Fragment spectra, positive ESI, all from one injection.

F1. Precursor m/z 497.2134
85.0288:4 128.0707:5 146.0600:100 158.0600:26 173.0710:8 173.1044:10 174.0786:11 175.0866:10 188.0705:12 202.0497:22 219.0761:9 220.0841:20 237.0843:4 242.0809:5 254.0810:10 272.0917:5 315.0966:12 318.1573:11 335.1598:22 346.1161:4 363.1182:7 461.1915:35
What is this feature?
Precursor loses 2 H2O to 461.1915, C6H10O5 to 335.1598. Fragments with one fitting formula: 128.0707 C6H10NO2+. Ranked ion formulas (unconfirmed): C23H33N2O10+ 0.30. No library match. Elutes at 4.9 min.

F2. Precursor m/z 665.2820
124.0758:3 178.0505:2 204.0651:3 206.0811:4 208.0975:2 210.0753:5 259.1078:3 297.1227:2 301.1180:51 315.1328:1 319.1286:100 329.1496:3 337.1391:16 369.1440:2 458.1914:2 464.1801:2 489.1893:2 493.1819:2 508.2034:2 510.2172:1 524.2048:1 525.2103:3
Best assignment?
Ion formula probably C33H45O14+. Another ion of the same compound would help confirm this. Much of the strong signal is not assigned to this ion. Elutes at 5.2 min.

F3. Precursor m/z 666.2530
91.0546:2 137.0595:8[C8H9O2+] 161.0585:3 289.0851:21[C19H13O3+] 302.1220:3 306.0865:3 309.1132:4 319.1287:3 320.1312:3 321.1115:57[C20H17O4+] 323.1269:3 336.1221:4[C20H18NO4+] 383.1100:3 410.1658:2 418.0897:2 440.1824:3 465.1799:3 474.1903:9[C28H28NO6+] 486.1907:100[C29H28NO6+] 504.2027:32[C29H30NO7+] 524.4327:2 666.2524:82[C35H40NO12+ precursor]
Best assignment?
Ion formula probably C35H40NO12+. Confidence 0.76. Elutes at 4.9 min.

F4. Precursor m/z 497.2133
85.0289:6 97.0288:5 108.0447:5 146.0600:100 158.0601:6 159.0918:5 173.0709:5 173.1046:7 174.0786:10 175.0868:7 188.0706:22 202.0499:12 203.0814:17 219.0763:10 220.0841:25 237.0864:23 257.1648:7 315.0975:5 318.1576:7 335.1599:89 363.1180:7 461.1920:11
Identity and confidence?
Precursor loses 2 H2O to 461.1920, C6H10O5 to 335.1599. Fragments with one fitting formula: 159.0918 C10H11N2+, 108.0447 C6H6NO+, 85.0289 C4H5O2+. Ranked ion formulas (unconfirmed): C23H33N2O10+ 0.27. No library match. Elutes at 5.0 min.

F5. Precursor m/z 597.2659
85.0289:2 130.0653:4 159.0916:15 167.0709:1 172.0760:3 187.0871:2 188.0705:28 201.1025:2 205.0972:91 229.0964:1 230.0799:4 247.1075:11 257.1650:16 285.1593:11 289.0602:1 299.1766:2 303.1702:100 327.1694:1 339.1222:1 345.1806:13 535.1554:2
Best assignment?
Fragments with one fitting formula: 159.0916 C10H11N2+. Ranked ion formulas (unconfirmed): C28H41N2O12+ 0.41. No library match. Elutes at 5.0 min.

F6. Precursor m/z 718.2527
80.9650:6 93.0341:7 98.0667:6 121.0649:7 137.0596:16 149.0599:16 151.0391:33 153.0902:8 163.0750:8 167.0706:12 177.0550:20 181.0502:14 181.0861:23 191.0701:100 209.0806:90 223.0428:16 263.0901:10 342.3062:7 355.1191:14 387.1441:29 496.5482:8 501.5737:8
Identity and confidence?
Fragments with one fitting formula: 121.0649 C8H9O+, 93.0341 C6H5O+. Ranked ion formulas (unconfirmed): C29H45NNaO18+ 0.30. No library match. Elutes at 5.1 min.

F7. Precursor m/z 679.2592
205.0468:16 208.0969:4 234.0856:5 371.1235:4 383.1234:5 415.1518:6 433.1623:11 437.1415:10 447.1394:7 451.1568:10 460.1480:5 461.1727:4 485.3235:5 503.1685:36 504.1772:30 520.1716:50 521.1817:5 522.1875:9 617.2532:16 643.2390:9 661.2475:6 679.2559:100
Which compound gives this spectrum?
Precursor loses H2O to 661.2475, 2 H2O to 643.2390. No formula scored well. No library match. Elutes at 5.1 min.

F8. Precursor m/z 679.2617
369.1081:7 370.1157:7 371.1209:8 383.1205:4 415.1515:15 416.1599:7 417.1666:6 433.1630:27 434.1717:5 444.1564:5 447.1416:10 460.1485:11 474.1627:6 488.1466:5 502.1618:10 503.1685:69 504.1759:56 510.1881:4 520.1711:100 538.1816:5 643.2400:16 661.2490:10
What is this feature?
Precursor loses 2 H2O to 643.2400. Ranked ion formulas (unconfirmed): C34H39N4O11+ 0.10. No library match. Elutes at 5.1 min.

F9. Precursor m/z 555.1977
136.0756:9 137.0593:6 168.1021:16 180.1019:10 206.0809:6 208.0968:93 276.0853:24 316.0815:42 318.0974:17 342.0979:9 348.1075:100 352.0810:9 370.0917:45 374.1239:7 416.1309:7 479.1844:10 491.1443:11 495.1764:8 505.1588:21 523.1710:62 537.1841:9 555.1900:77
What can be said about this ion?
Precursor loses CH4O to 523.1710. Ranked ion formulas (unconfirmed): C28H31N2O10+ 0.64. If right, neutral C28H30N2O10, [M+H]+. Assuming C28H31N2O10+: peaks explained: 523.1710 C27H27N2O9+, 505.1588 C27H25N2O8+, 495.1764 C26H27N2O8+, 491.1443 C26H23N2O8+, 374.1239 C19H20NO7+, 370.0917 C19H16NO7+, 352.0810 C19H14NO6+, 348.1075 C17H18NO7+, 342.0979 C18H16NO6+, 318.0974 C16H16NO6+, 316.0815 C16H14NO6+, 208.0968 C11H14NO3+, 206.0809 C11H12NO3+, 180.1019 C10H14NO2+, 168.1021 C9H14NO2+, 137.0593 C8H9O2+, 136.0756 C8H10NO+. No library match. Elutes at 5.1 min.

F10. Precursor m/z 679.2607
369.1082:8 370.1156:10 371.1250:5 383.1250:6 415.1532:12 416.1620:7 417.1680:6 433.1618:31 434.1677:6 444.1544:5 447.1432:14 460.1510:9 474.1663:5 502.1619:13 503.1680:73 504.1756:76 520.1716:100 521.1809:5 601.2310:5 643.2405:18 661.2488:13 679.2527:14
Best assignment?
Precursor loses H2O to 661.2488, 2 H2O to 643.2405. Ranked ion formulas (unconfirmed): C34H39N4O11+ 0.15. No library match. Elutes at 5.1 min.

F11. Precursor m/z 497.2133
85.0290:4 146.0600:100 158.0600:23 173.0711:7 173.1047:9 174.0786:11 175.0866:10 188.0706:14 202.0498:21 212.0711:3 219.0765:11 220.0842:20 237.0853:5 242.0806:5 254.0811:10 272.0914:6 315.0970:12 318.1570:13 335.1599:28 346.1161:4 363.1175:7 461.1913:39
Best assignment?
Precursor loses 2 H2O to 461.1913, C6H10O5 to 335.1599. Ranked ion formulas (unconfirmed): C23H33N2O10+ 0.29. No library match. Elutes at 4.9 min.

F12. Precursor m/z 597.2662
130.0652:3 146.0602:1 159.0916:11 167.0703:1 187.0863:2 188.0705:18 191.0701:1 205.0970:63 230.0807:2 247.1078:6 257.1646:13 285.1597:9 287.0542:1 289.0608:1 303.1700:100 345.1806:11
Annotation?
Fragments with one fitting formula: 159.0916 C10H11N2+. Ranked ion formulas (unconfirmed): C28H41N2O12+ 0.17. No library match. Elutes at 5.2 min.

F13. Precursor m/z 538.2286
85.0288:8[C4H5O2+] 97.0287:3 127.0389:3 131.0492:4[C9H7O+] 137.0597:81[C8H9O2+] 161.0596:17[C10H9O2+] 163.0753:42[C10H11O2+] 175.0753:100[C11H11O2+] 179.0702:3 187.0750:6[C12H11O2+] 199.0750:4 201.0907:6[C13H13O2+] 251.1059:9[C17H15O2+] 279.1013:21[C18H15O3+] 290.0728:3 291.1007:13[C19H15O3+] 293.1180:7[C19H17O3+] 309.1113:3 311.1275:65[C19H19O4+] 323.1277:30 325.1432:14[C20H21O4+] 341.1385:5[C20H21O5+]
What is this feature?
Tentatively COc1cc(C2Oc3c(OC)cc(C=CCO)cc3C2COC2OC(CO)C(O)C(O)C2O)ccc1O or a related isomer (C26H32O11, [M+NH4]+). Confidence 0.52. Elutes at 4.9 min.
Possible structures for C26H32O11 [M+NH4]+ (probability): 0.30 Dehydrodiconiferyl alcohol 4-O-beta-D-glucopyranoside, COc1cc(C2Oc3c(OC)cc(C=CCO)cc3C2CO)ccc1OC1OC(CO)C(O)C(O)C1O; 0.05 COc1cc(C2Oc3c(OC)cc(C=CCO)cc3C2COC2OC(CO)C(O)C(O)C2O)ccc1O; 0.05 COc1cc(C2Oc3c(OC)cc(C=CCOC4OC(CO)C(O)C(O)C4O)cc3C2CO)ccc1O; 0.60 not listed

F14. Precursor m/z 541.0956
97.0289:3 190.9813:1 293.0418:100[C15H10NaO5+] 379.1215:2 455.0947:18[C21H20NaO10+ (loss of C3H2O3)] 497.1031:10 523.0862:3 523.6493:1 541.0958:49[C24H22NaO13+ precursor]
Best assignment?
[M+Na]+ of C24H22O13; probably O=C(O)CC(=O)OCC1OC(Oc2cc(O)c3c(=O)cc(-c4ccc(O)cc4)oc3c2)C(O)C(O)C1O or a near isomer. Confidence 0.83. Elutes at 5.1 min.
Possible structures for C24H22O13 [M+Na]+ (probability): 0.16 O=C(O)CC(=O)OCC1OC(Oc2cc(O)c3c(=O)cc(-c4ccc(O)cc4)oc3c2)C(O)C(O)C1O; 0.06 Malonylgenistin, O=C(O)CC(=O)OCC1OC(Oc2cc(O)c3c(=O)c(-c4ccc(O)cc4)coc3c2)C(O)C(O)C1O; 0.78 not listed

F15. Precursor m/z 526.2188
140.0708:4[C7H10NO2+] 204.0657:3 206.0812:2 261.1232:2 278.0663:3 295.1071:2 309.1221:4[C18H17N2O3+] 313.1180:17[C17H17N2O4+] 325.1181:19[C18H17N2O4+] 331.1302:3 335.1031:9[C19H15N2O4+] 337.1191:2 345.1441:4 353.1130:100[C19H17N2O5+] 354.1206:2 355.1294:4[C19H19N2O5+] 385.1395:14[C20H21N2O6+] 452.1803:2 466.1977:2 476.1842:2 494.1926:44[C26H28N3O7+ (loss of CH4O)] 526.2206:2[C27H32N3O8+ precursor]
What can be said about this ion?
Ion formula probably C27H32N3O8+. Confidence 0.51. Elutes at 5.0 min.

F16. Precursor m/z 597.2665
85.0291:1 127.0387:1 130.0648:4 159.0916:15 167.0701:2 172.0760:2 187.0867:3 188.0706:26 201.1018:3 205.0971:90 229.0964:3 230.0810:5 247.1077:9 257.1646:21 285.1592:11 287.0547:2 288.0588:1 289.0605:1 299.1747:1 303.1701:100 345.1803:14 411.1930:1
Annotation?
Fragments with one fitting formula: 159.0916 C10H11N2+. Ranked ion formulas (unconfirmed): C28H41N2O12+ 0.13. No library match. Elutes at 5.0 min.

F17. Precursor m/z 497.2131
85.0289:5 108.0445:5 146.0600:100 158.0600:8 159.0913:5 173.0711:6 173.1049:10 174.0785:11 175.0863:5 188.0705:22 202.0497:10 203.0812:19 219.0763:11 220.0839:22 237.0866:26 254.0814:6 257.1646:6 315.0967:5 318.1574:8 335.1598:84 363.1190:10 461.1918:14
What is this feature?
Precursor loses 2 H2O to 461.1918, C6H10O5 to 335.1598. Fragments with one fitting formula: 85.0289 C4H5O2+. Ranked ion formulas (unconfirmed): C23H33N2O10+ 0.37. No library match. Elutes at 4.9 min.

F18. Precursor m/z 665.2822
124.0758:4[C7H10NO+] 204.0654:6[C11H10NO3+] 206.0810:4[C11H12NO3+] 255.1124:2 259.1071:4[C14H15N2O3+] 269.1284:1 273.1235:1 297.1235:5[C17H17N2O3+] 301.1182:58[C16H17N2O4+] 315.1342:3 319.1288:100[C16H19N2O5+] 329.1494:4 335.1229:1 337.1396:14[C16H21N2O6+] 511.1796:1 523.1972:1 629.2637:1 647.2701:1
What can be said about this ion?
Ion formula probably C34H41N4O10+. A better scan would help confirm this. Confidence 0.77. Elutes at 5.0 min.

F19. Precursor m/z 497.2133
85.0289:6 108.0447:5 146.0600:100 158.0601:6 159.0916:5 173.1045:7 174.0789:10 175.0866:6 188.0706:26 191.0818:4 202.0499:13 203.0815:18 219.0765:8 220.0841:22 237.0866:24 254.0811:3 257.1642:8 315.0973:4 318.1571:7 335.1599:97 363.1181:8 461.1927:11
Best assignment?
Precursor loses 2 H2O to 461.1927, C6H10O5 to 335.1599. Fragments with one fitting formula: 159.0916 C10H11N2+, 85.0289 C4H5O2+. Ranked ion formulas (unconfirmed): C23H33N2O10+ 0.32. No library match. Elutes at 5.0 min.

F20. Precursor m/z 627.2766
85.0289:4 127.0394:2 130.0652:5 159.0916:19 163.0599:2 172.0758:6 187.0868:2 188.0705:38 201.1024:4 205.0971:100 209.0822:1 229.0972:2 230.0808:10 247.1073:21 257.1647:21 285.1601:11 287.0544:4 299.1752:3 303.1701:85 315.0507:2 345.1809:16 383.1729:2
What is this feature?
Precursor loses C12H20O10 to 303.1701. Fragments with one fitting formula: 159.0916 C10H11N2+. Ranked ion formulas (unconfirmed): C29H43N2O13+ 0.19. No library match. Elutes at 5.1 min.

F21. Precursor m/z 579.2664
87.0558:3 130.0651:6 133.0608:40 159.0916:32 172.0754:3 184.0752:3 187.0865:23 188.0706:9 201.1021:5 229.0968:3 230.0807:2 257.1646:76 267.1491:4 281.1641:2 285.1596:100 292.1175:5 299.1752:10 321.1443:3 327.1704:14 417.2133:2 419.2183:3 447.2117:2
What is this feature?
Fragments with one fitting formula: 159.0916 C10H11N2+, 130.0651 C9H8N+. No formula scored well. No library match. Elutes at 5.0 min.

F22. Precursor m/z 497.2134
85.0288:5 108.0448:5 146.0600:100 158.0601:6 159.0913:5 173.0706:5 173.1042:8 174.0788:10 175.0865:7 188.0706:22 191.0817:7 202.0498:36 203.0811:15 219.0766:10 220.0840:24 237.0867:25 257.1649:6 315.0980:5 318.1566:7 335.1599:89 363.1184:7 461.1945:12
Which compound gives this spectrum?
Precursor loses C6H10O5 to 335.1599. Fragments with one fitting formula: 85.0288 C4H5O2+. Ranked ion formulas (unconfirmed): C23H33N2O10+ 0.36; C24H37N2O5S2+ 0.08. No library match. Elutes at 5.0 min.

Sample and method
Sample origin: Pueraria montana
MS platform: Orbitrap Fusion
Run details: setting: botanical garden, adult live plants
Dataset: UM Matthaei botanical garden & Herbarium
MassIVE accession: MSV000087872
